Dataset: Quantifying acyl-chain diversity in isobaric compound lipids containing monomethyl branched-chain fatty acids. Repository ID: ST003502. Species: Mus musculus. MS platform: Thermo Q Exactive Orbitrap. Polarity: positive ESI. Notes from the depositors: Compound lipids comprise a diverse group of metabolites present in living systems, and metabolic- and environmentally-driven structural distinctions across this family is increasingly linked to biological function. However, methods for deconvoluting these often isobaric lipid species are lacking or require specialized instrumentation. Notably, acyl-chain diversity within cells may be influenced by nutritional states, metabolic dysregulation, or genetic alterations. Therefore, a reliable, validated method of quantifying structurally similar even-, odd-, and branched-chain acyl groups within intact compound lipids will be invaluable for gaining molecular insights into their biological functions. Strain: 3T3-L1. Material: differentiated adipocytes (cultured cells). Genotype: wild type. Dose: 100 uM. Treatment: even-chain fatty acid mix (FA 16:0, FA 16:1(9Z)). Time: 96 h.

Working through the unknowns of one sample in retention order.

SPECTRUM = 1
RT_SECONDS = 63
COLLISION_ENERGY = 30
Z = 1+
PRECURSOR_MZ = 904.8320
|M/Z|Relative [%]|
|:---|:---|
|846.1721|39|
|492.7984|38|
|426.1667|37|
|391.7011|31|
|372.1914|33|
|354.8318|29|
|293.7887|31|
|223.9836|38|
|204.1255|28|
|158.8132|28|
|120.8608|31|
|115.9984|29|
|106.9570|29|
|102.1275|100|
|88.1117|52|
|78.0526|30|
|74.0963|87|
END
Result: The ion is C57H110NO6+. Some main peaks are unassigned, so the spectrum may be mixed.

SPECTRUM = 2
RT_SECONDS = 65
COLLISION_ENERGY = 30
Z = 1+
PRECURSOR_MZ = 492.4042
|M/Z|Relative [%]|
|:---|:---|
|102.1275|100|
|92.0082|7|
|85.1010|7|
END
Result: Tentative composition C30H54NO4+. This scan alone may not settle the call. Estimated probability 0.80.
Annotated peaks: 85.1010 C6H13+

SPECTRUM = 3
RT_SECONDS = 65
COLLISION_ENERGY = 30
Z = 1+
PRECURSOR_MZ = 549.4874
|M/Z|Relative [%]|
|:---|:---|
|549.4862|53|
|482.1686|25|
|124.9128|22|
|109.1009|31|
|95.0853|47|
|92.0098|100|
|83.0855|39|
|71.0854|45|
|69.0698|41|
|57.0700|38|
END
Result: Tentative composition C35H65O4+. This spectrum alone may not be enough to confirm it. Estimated probability 0.76.
Annotated peaks: 57.0700 C4H9+; 69.0698 C5H9+; 71.0854 C5H11+; 83.0855 C6H11+; 95.0853 C7H11+; 109.1009 C8H13+; 549.4862 C35H65O4+ (precursor)

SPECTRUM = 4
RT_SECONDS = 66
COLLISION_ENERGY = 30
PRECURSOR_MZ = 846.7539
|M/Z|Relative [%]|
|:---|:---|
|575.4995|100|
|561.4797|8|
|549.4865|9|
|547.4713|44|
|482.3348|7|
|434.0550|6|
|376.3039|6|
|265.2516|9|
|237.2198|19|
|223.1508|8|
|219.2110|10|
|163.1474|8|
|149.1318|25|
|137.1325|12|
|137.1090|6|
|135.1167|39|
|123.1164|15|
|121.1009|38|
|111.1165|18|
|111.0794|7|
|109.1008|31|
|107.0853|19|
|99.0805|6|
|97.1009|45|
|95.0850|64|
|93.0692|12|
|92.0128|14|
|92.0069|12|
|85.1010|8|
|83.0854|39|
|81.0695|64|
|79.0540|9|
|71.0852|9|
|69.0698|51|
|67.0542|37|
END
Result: The ion is C53H100NO6+. Class: Glycerolipids. Estimated probability 1.00.
Annotated peaks: 67.0542 C5H7+; 69.0698 C5H9+; 71.0852 C5H11+; 79.0540 C6H7+; 81.0695 C6H9+; 83.0854 C6H11+; 85.1010 C6H13+; 93.0692 C7H9+; 95.0850 C7H11+; 97.1009 C7H13+; 99.0805 C6H11O+; 107.0853 C8H11+; 109.1008 C8H13+; 111.0794 C7H11O+; 111.1165 C8H15+; 121.1009 C9H13+; 123.1164 C9H15+; 135.1167 C10H15+; 137.1325 C10H17+; 149.1318 C11H17+; 163.1474 C12H19+; 219.2110 C16H27+; 237.2198 C16H29O+; 265.2516 C18H33O+; 376.3039 C20H42NO5+; 547.4713 C35H63O4+; 549.4865 C35H65O4+

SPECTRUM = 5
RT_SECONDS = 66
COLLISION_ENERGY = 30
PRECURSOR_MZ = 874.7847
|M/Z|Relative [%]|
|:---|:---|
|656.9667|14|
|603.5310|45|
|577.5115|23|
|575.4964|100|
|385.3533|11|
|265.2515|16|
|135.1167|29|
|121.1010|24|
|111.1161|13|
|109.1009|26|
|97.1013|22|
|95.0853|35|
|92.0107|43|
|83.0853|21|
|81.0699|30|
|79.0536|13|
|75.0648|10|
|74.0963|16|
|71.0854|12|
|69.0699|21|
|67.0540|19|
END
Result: The ion is C55H104NO6+. Class: Glycerolipids. Estimated probability 1.00.
Annotated peaks: 67.0540 C5H7+; 69.0699 C5H9+; 71.0854 C5H11+; 79.0536 C6H7+; 81.0699 C6H9+; 83.0853 C6H11+; 95.0853 C7H11+; 97.1013 C7H13+; 109.1009 C8H13+; 111.1161 C8H15+; 121.1010 C9H13+; 135.1167 C10H15+; 265.2515 C18H33O+; 603.5310 C39H71O4+

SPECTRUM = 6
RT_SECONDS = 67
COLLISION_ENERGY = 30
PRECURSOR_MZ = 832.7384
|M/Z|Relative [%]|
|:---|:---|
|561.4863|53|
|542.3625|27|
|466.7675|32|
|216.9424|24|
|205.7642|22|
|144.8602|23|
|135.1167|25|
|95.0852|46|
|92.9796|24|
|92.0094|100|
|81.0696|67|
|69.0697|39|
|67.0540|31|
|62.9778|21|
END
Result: Likely formula C52H94O6 ([M+NH4]+, ion C52H98NO6+). Class: Glycerolipids. Estimated probability 0.89.
Annotated peaks: 67.0540 C5H7+; 69.0697 C5H9+; 81.0696 C6H9+; 95.0852 C7H11+; 135.1167 C10H15+; 561.4863 C36H65O4+

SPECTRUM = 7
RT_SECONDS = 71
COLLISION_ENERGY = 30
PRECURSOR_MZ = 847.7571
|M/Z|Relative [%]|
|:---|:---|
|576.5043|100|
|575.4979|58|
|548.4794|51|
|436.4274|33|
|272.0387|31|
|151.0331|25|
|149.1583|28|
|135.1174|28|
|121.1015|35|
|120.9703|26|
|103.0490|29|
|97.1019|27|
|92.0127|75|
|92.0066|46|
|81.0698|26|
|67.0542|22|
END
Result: The ion is C53H100NO6+. What was isolated is the M+1 isotope of that ion.

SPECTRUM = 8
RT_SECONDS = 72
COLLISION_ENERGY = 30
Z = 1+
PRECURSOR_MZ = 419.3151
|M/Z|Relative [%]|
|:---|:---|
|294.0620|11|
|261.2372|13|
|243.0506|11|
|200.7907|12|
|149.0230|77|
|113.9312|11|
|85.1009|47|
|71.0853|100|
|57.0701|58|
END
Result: Likely formula C26H42O4 ([M+H]+, ion C26H43O4+). Class: Benzene and substituted derivatives. Estimated probability 0.96.
Annotated peaks: 57.0701 C4H9+; 71.0853 C5H11+; 85.1009 C6H13+; 149.0230 C8H5O3+
Possible structures for C26H42O4 [M+H]+ (probability): Diisononyl phthalate, CC(C)CCCCCCOC(=O)c1ccccc1C(=O)OCCCCCCC(C)C (30%); Bis(3,5,5-trimethylhexyl) phthalate, CC(CCOC(=O)c1ccccc1C(=O)OCCC(C)CC(C)(C)C)CC(C)(C)C (5%); bis(2,4-dimethylheptyl) benzene-1,2-dicarboxylate, CCCC(C)CC(C)COC(=O)c1ccccc1C(=O)OCC(C)CC(C)CCC (3%); none of these (62%)

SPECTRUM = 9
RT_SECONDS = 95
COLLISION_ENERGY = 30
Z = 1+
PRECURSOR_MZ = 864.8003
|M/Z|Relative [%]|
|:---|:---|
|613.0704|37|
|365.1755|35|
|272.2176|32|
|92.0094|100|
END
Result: Tentative composition C54H106NO6+.

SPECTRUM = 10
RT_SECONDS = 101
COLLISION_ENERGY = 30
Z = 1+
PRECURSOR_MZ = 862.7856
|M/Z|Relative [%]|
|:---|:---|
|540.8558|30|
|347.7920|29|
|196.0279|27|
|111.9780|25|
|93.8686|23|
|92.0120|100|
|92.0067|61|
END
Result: Tentative composition C54H104NO6+. Some main peaks are unassigned, so the spectrum may be mixed.

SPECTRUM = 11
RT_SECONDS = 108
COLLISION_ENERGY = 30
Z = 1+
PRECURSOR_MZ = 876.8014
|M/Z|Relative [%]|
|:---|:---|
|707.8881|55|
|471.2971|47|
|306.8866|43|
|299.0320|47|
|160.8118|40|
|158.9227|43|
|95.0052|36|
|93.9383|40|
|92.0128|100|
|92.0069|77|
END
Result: Tentative composition C55H106NO6+. Some main peaks are unassigned, so the spectrum may be mixed.

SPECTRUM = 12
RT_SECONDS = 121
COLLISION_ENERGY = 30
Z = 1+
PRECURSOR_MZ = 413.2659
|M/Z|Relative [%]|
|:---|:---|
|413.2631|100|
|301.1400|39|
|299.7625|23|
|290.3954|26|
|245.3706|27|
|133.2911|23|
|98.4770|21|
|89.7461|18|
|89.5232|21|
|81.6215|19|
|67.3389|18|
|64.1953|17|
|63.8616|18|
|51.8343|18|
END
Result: The ion is C24H38NaO4+. This scan alone may not settle the call. Some main peaks are unassigned, so the spectrum may be mixed.

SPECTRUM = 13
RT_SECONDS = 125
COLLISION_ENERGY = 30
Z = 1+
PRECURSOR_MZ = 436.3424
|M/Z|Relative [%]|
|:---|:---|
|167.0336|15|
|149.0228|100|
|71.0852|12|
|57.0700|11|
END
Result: Likely formula C26H42O4 ([M+NH4]+, ion C26H46NO4+). Class: Benzene and substituted derivatives. Estimated probability 0.92.
Annotated peaks: 57.0700 C4H9+; 71.0852 C5H11+; 149.0228 C8H5O3+; 167.0336 C8H7O4+
Possible structures for C26H42O4 [M+NH4]+ (probability): Dinonyl phthalate, CCCCCCCCCOC(=O)c1ccccc1C(=O)OCCCCCCCCC (11%); Octyl decyl phthalate, CCCCCCCCCCOC(=O)c1ccccc1C(=O)OCCCCCCCC (5%); 1-O-heptyl 2-O-undecyl benzene-1,2-dicarboxylate, CCCCCCCCCCCOC(=O)c1ccccc1C(=O)OCCCCCCC (4%); bis(2-ethylheptyl) benzene-1,2-dicarboxylate, CCCCCC(CC)COC(=O)c1ccccc1C(=O)OCC(CC)CCCCC (3%); none of these (77%)

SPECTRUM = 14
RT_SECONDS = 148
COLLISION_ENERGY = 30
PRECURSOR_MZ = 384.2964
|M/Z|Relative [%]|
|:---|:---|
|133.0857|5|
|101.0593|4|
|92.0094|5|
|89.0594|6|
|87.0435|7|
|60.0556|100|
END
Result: By mass alone: 133.0857 C6H13O3+, 89.0594 C4H9O2+, 87.0435 C4H7O2+.

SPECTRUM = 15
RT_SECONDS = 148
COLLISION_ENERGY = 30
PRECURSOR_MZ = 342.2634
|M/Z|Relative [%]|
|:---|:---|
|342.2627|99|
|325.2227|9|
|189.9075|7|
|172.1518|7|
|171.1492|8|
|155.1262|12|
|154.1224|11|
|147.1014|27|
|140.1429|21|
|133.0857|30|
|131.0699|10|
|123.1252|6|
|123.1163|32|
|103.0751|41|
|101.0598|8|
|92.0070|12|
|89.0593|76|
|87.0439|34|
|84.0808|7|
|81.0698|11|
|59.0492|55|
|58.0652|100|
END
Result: Tentative composition C19H36NO4+. Estimated probability 0.79. The spectrum may be mixed.
Annotated peaks: 58.0652 C3H8N+; 59.0492 C3H7O+; 81.0698 C6H9+; 84.0808 C5H10N+; 87.0439 C4H7O2+; 101.0598 C5H9O2+; 103.0751 C5H11O2+; 123.1163 C9H15+; 131.0699 C6H11O3+; 140.1429 C9H18N+; 147.1014 C7H15O3+; 154.1224 C9H16NO+; 342.2627 C19H36NO4+ (precursor)

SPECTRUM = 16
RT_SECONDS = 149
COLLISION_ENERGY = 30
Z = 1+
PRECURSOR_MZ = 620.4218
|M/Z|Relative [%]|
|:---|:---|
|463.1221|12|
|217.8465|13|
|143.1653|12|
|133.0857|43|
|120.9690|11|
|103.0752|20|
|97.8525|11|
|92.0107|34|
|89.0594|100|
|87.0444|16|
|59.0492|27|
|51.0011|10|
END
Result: Tentative composition C28H62NO13+. This spectrum alone may not be enough to confirm it. Estimated probability 0.61.
Annotated peaks: 59.0492 C3H7O+; 87.0444 C4H7O2+; 89.0594 C4H9O2+; 103.0752 C5H11O2+; 133.0857 C6H13O3+
